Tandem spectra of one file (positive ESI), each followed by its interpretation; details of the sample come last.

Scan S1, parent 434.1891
Very strong (above 50% of base peak) | 169.0974 [C8H13N2O2+] 434.1887 [precursor]
Strong (20-50%) | 201.0702 323.1568
Medium (5-20%) | 127.0872 [C6H11N2O+] 132.1008 159.0593 [C6H11N2OS+] 183.1148 [C9H15N2O2+] 233.0782 [C9H17N2OS2+] 235.0560 257.1983 [C12H25N4O2+] 272.1436 [C12H22N3O2S+] 289.1671 304.1123 306.1277 374.1684 [C15H28N5O2S2+] 375.1714 392.1770 [C15H30N5O3S2+] 416.1806 [C17H30N5O3S2+] 417.1636 [C17H29N4O4S2+]
Weak (below 5%) | 84.0820 [C5H10N+] 99.0546 [C4H7N2O+] 112.1122 [C7H14N+] 173.0101 [C7H9OS2+] 285.0673 291.1808 389.1664 [C16H29N4O3S2+] 393.1839
C17H32N5O4S2+; most likely C17H31N5O4S2 as [M+H]+. No structure assigned. A better scan would help confirm this. RT 0.5 min.

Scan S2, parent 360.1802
Very strong (above 50% of base peak) | 105.0341 [C7H5O+] 163.0757 [C10H11O2+]
Medium (5-20%) | 120.0815 164.0790 166.0859 [C9H12NO2+]
Weak (below 5%) | 106.0376 195.1242
[M+NH4]+ of C20H22O5; best candidate, uncertain: Di(propylene glycol) dibenzoate, CC(COCC(C)OC(=O)c1ccccc1)OC(=O)c1ccccc1. RT 0.6 min.
Ranked candidates for C20H22O5 [M+NH4]+: Di(propylene glycol) dibenzoate, CC(COCC(C)OC(=O)c1ccccc1)OC(=O)c1ccccc1: 0.63 | 2-(2-benzoyloxypropoxy)propyl benzoate, CC(COC(=O)c1ccccc1)OCC(C)OC(=O)c1ccccc1: 0.14 | 2-(1-benzoyloxypropan-2-yloxy)propyl benzoate, CC(COC(=O)c1ccccc1)OC(C)COC(=O)c1ccccc1: 0.06 | 3-(3-benzoyloxypropoxy)propyl benzoate, O=C(OCCCOCCCOC(=O)c1ccccc1)c1ccccc1: 0.04 | none of these: 0.13

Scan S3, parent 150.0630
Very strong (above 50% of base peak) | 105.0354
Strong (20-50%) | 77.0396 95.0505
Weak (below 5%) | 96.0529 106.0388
Composition C9H9O2+; not identified further. The selected precursor is its M+1 isotope peak. RT 0.6 min.

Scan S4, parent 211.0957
Very strong (above 50% of base peak) | 105.0339 [C7H5O+ benzoyl]
Strong (20-50%) | 149.0607 [C9H9O2+ (*CCOC(=O)c1ccccc1)]
Medium (5-20%) | 95.0500 [C6H7O+]
Weak (below 5%) | 77.0410 106.0363 123.0836 150.0602 174.0587
[M+H]+ of C11H14O4, probably 2-(2-Hydroxyethoxy)ethyl benzoate, O=C(OCCOCCO)c1ccccc1. RT 0.6 min.
Ranked candidates for C11H14O4 [M+H]+: 2-(2-Hydroxyethoxy)ethyl benzoate, O=C(OCCOCCO)c1ccccc1: 0.75 | none of these: 0.25

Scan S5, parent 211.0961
Very strong (above 50% of base peak) | 105.0340 [C7H5O+ benzoyl]
Strong (20-50%) | 149.0601 [C9H9O2+ (*CCOC(=O)c1ccccc1)]
Medium (5-20%) | 77.0405 [C6H5+ phenyl] 95.0495 [C6H7O+]
Weak (below 5%) | 106.0390 174.0526
[M+H]+ of C11H14O4, probably 2-(2-Hydroxyethoxy)ethyl benzoate, O=C(OCCOCCO)c1ccccc1. RT 0.6 min.
Ranked candidates for C11H14O4 [M+H]+: 2-(2-Hydroxyethoxy)ethyl benzoate, O=C(OCCOCCO)c1ccccc1: 0.74 | none of these: 0.26

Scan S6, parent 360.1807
Very strong (above 50% of base peak) | 105.0334 [C7H5O+] 163.0757 [C10H11O2+]
Medium (5-20%) | 86.0963 88.0395 106.0369 158.0468 [C6H8NO4+] 164.0788 185.0530
Weak (below 5%) | 130.0517 132.1018 157.0606 166.0859 201.1224 203.0651 212.0867
[M+NH4]+ of C20H22O5; best candidate, uncertain: Di(propylene glycol) dibenzoate, CC(COCC(C)OC(=O)c1ccccc1)OC(=O)c1ccccc1. Likely class: Benzene and substituted derivatives. RT 0.8 min.
Ranked candidates for C20H22O5 [M+NH4]+: Di(propylene glycol) dibenzoate, CC(COCC(C)OC(=O)c1ccccc1)OC(=O)c1ccccc1: 0.61 | 2-(2-benzoyloxypropoxy)propyl benzoate, CC(COC(=O)c1ccccc1)OCC(C)OC(=O)c1ccccc1: 0.14 | 2-(1-benzoyloxypropan-2-yloxy)propyl benzoate, CC(COC(=O)c1ccccc1)OC(C)COC(=O)c1ccccc1: 0.06 | 3-(3-benzoyloxypropoxy)propyl benzoate, O=C(OCCCOCCCOC(=O)c1ccccc1)c1ccccc1: 0.04 | none of these: 0.15

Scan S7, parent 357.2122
Very strong (above 50% of base peak) | 105.0337 [C7H5O+] 163.0750 [C10H11O2+]
Strong (20-50%) | 139.0864 [C7H11N2O+] 167.0804 [C8H11N2O2+] 209.0931 [C10H13N2O3+]
Medium (5-20%) | 106.0358 124.0783 129.1011 [C6H13N2O+] 149.0587 155.1172 [C8H15N2O+] 164.0780 210.0953 226.1196 [C10H16N3O3+] 357.2173 [precursor]
Tentative composition C16H29N4O5+. A better scan would help confirm this. RT 0.9 min.
Ranked candidates for C16H28N4O5 [M+H]+: Ile-Pro-Gln, CCC(C)C(N)C(=O)N1CCCC1C(=O)NC(CCC(N)=O)C(=O)O: 0.21 | Leu-Pro-Gln, CC(C)CC(N)C(=O)N1CCCC1C(=O)NC(CCC(N)=O)C(=O)O: 0.11 | none of these: 0.68

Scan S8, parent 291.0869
Very strong (above 50% of base peak) | 123.0445 [C7H7O2+] 139.0396 [C7H7O3+]
Strong (20-50%) | 147.0442 [C9H7O2+] 161.0611 [C10H9O2+]
Medium (5-20%) | 119.0507 [C8H7O+] 140.0426 143.0488 [C10H7O+] 165.0555 [C9H9O3+] 179.0717 [C10H11O3+] 189.0524 207.0649 [C11H11O4+]
Weak (below 5%) | 105.0344 107.0489 [C7H7O+ hydroxybenzyl] 123.0188 124.0490 137.0215 148.0444 151.0414 151.0832 159.0476 163.0371 177.0530 197.0119 215.0263 259.1154
[M+H]+ of C15H14O6, probably epicatechin, Oc1cc(O)c2c(c1)OC(c1ccc(O)c(O)c1)C(O)C2. RT 1.6 min.
Ranked candidates for C15H14O6 [M+H]+: epicatechin, Oc1cc(O)c2c(c1)OC(c1ccc(O)c(O)c1)C(O)C2: 0.82 | none of these: 0.18

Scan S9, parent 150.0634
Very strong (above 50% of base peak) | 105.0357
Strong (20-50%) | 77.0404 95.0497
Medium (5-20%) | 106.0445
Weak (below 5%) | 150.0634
C7H8N3O+; most likely C7H7N3O as [M+H]+. No structure assigned. Much of the strong signal is not assigned to this ion. RT 1.7 min.

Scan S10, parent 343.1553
Very strong (above 50% of base peak) | 105.0345 [C7H5O+] 163.0760 [C10H11O2+]
Medium (5-20%) | 106.0382 164.0792
Weak (below 5%) | 107.0395 163.0371 181.0504
[M+H]+ of C20H22O5; best candidate, uncertain: Di(propylene glycol) dibenzoate, CC(COCC(C)OC(=O)c1ccccc1)OC(=O)c1ccccc1. RT 1.7 min.
Ranked candidates for C20H22O5 [M+H]+: Di(propylene glycol) dibenzoate, CC(COCC(C)OC(=O)c1ccccc1)OC(=O)c1ccccc1: 0.61 | 2-(2-benzoyloxypropoxy)propyl benzoate, CC(COC(=O)c1ccccc1)OCC(C)OC(=O)c1ccccc1: 0.11 | 3-(3-benzoyloxypropoxy)propyl benzoate, O=C(OCCCOCCCOC(=O)c1ccccc1)c1ccccc1: 0.10 | 2-(1-benzoyloxypropan-2-yloxy)propyl benzoate, CC(COC(=O)c1ccccc1)OC(C)COC(=O)c1ccccc1: 0.09 | none of these: 0.09

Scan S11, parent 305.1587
Very strong (above 50% of base peak) | 305.1580 [precursor]
Medium (5-20%) | 137.0607 [C8H9O2+]
Weak (below 5%) | 122.0360 123.0435 150.9851 [CH4NaO7+] 215.0219
[M+Na]+ of C12H26O7, probably Hexaethylene glycol, OCCOCCOCCOCCOCCOCCO. Another ion of the same compound would help confirm this. RT 2.0 min.

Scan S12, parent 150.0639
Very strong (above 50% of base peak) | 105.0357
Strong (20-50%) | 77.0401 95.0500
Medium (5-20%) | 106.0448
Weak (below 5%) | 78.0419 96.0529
C7H8N3O+; most likely C7H7N3O as [M+H]+. No structure assigned. Much of the strong signal is not assigned to this ion. RT 2.2 min.

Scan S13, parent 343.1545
Very strong (above 50% of base peak) | 105.0347 [C7H5O+] 163.0763 [C10H11O2+]
Strong (20-50%) | 153.0553 [C8H9O3+] 185.0811 [C9H13O4+]
Medium (5-20%) | 106.0381 125.0604 [C7H9O2+] 154.0637 164.0810
Weak (below 5%) | 95.0503
Likely Di(propylene glycol) dibenzoate, CC(COCC(C)OC(=O)c1ccccc1)OC(=O)c1ccccc1 or a close isomer (C20H22O5, [M+H]+). RT 2.2 min.
Ranked candidates for C20H22O5 [M+H]+: Di(propylene glycol) dibenzoate, CC(COCC(C)OC(=O)c1ccccc1)OC(=O)c1ccccc1: 0.41 | 2-(2-benzoyloxypropoxy)propyl benzoate, CC(COC(=O)c1ccccc1)OCC(C)OC(=O)c1ccccc1: 0.19 | 3-(3-benzoyloxypropoxy)propyl benzoate, O=C(OCCCOCCCOC(=O)c1ccccc1)c1ccccc1: 0.09 | 2-(1-benzoyloxypropan-2-yloxy)propyl benzoate, CC(COC(=O)c1ccccc1)OC(C)COC(=O)c1ccccc1: 0.07 | none of these: 0.24

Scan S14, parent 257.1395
Very strong (above 50% of base peak) | 137.0603 [C8H9O2+]
Strong (20-50%) | 105.0708 [C8H9+] 133.0657 [C9H9O+]
Medium (5-20%) | 122.0373 163.0771 [C10H11O2+] 165.0896 [C10H13O2+]
Weak (below 5%) | 95.0512 151.0735
[M+H]+ of C13H20O5; best candidate, uncertain: 2-[4-(3-Hydroxypropyl)-2-methoxyphenoxy]-1,3-propanediol, COc1cc(CCCO)ccc1OC(CO)CO. Likely class: Phenol ethers. RT 2.6 min.
Ranked candidates for C13H20O5 [M+H]+: 2-[4-(3-Hydroxypropyl)-2-methoxyphenoxy]-1,3-propanediol, COc1cc(CCCO)ccc1OC(CO)CO: 0.63 | none of these: 0.37

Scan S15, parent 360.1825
Very strong (above 50% of base peak) | 105.0346 [C7H5O+] 163.0764 [C10H11O2+]
Medium (5-20%) | 102.0928 106.0387 146.1174 149.0575 159.0626 164.0786 303.1434
[M+NH4]+ of C20H22O5; best candidate, uncertain: Di(propylene glycol) dibenzoate, CC(COCC(C)OC(=O)c1ccccc1)OC(=O)c1ccccc1. RT 2.8 min.
Ranked candidates for C20H22O5 [M+NH4]+: Di(propylene glycol) dibenzoate, CC(COCC(C)OC(=O)c1ccccc1)OC(=O)c1ccccc1: 0.62 | 2-(2-benzoyloxypropoxy)propyl benzoate, CC(COC(=O)c1ccccc1)OCC(C)OC(=O)c1ccccc1: 0.14 | 2-(1-benzoyloxypropan-2-yloxy)propyl benzoate, CC(COC(=O)c1ccccc1)OC(C)COC(=O)c1ccccc1: 0.06 | 3-(3-benzoyloxypropoxy)propyl benzoate, O=C(OCCCOCCCOC(=O)c1ccccc1)c1ccccc1: 0.04 | none of these: 0.14

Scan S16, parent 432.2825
Very strong (above 50% of base peak) | 89.0612 [C4H9O2+ (*CCOCCO)] 133.0868 [C6H13O3+ (*CCOCCOCCO)]
Strong (20-50%) | 177.1126 [C8H17O4+ (*CCOCCOCCOCCO)]
Medium (5-20%) | 134.0897 221.1410 [C10H21O5+ (*CCOCCOCCOCCOCCO)] 415.2559 [C18H39O10+]
Weak (below 5%) | 87.0452 [C4H7O2+] 90.0658 105.0337 107.0701 130.0658 131.0717 149.0643 151.0377 175.0978 178.1179 195.1269 231.0528 239.1596 249.0677 283.1761 303.0907 327.1991 [C14H31O8+ (*OCCOCCOCCOCCOCCOCCOCCO)] 371.2310 [C16H35O9+ (*OCCOCCOCCOCCOCCOCCOCCOCCO)] 416.2579
[M+NH4]+ of C18H38O10, probably Nonaethylene glycol, OCCOCCOCCOCCOCCOCCOCCOCCOCCO. RT 3.0 min.
Ranked candidates for C18H38O10 [M+NH4]+: Nonaethylene glycol, OCCOCCOCCOCCOCCOCCOCCOCCOCCO: 0.86 | none of these: 0.14

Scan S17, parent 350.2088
Very strong (above 50% of base peak) | 202.1090 [C9H16NO4+]
Strong (20-50%) | 145.0485 151.0405 [C8H7O3+] 179.0712 [C10H11O3+]
Medium (5-20%) | 81.0711 [C6H9+] 102.0920 [C5H12NO+] 105.0343 [C7H5O+] 120.0814 [C8H10N+] 123.1182 [C9H15+] 125.0597 [C7H9O2+] 143.0976 149.0630 152.0458 159.0671 [C7H11O4+] 167.0712 [C9H11O3+] 183.0831 [C13H11O+] 197.0122 207.0655 [C11H11O4+] 209.1201 215.0249 216.1230 [C10H18NO4+] 228.1283 234.0933 236.1007 250.1533 [C13H20N3O2+] 333.1681 335.1872 348.1404
[M+H]+ of C18H27N3O4; a weak lead is Ile-Ala-Phe, CCC(C)C(N)C(=O)NC(C)C(=O)NC(Cc1ccccc1)C(=O)O or something close to it. A better scan would help confirm this. RT 3.2 min.
Ranked candidates for C18H27N3O4 [M+H]+: Ile-Ala-Phe, CCC(C)C(N)C(=O)NC(C)C(=O)NC(Cc1ccccc1)C(=O)O: 0.60 | Leu-Ala-Phe, CC(C)CC(N)C(=O)NC(C)C(=O)NC(Cc1ccccc1)C(=O)O: 0.05 | none of these: 0.35

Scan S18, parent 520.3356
Very strong (above 50% of base peak) | 89.0607 [C4H9O2+ (*CCOCCO)] 133.0867 [C6H13O3+ (*CCOCCOCCO)]
Strong (20-50%) | 177.1125 [C8H17O4+ (*CCOCCOCCOCCO)]
Medium (5-20%) | 103.0416 105.0344 [C7H5O+] 134.0923 178.1171 219.1018 [C13H15O3+] 221.1384 [C10H21O5+ (*CCOCCOCCOCCOCCO)] 233.0758 265.1666 [C12H25O6+ (*CCOCCOCCOCCOCCOCCO)] 267.1577 [C15H23O4+] 293.1378 307.1523 309.1924 337.1085 503.3112 [C22H47O12+] 504.3052 [C21H46NO12+]
Weak (below 5%) | 87.0464 131.0716 [C6H11O3+] 265.1444 281.1362 283.1575 374.1495 459.2810 [C20H43O11+ (*OCCOCCOCCOCCOCCOCCOCCOCCOCCOCCO)]
[M+NH4]+ of C22H46O12, probably undecaethylene glycol, OCCOCCOCCOCCOCCOCCOCCOCCOCCOCCOCCO. RT 3.2 min.
Ranked candidates for C22H46O12 [M+NH4]+: undecaethylene glycol, OCCOCCOCCOCCOCCOCCOCCOCCOCCOCCOCCO: 0.82 | none of these: 0.18

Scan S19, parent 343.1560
Very strong (above 50% of base peak) | 105.0347 [C7H5O+] 163.0766 [C10H11O2+] 181.0503 [C9H9O4+]
Medium (5-20%) | 106.0390 140.0475 164.0779 341.1932
Weak (below 5%) | 85.0313 86.0967 95.0505 123.0461 [C7H7O2+] 130.1258 145.0512 153.0572 155.0739 171.0682 182.0517 199.0686 225.1101
Tentative composition C20H23O5+. RT 3.3 min.
Ranked candidates for C20H22O5 [M+H]+: Di(propylene glycol) dibenzoate, CC(COCC(C)OC(=O)c1ccccc1)OC(=O)c1ccccc1: 0.13 | 2-(2-benzoyloxypropoxy)propyl benzoate, CC(COC(=O)c1ccccc1)OCC(C)OC(=O)c1ccccc1: 0.07 | none of these: 0.80

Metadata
Organism: Homo sapiens
MS platform: maXis
Preparation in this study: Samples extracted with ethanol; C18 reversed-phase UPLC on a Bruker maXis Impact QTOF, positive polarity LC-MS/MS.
Material: feces
Method: C18 RP-UPLC maXis Impact positive mode
Clinical group: healthy late preterm infant
Accession: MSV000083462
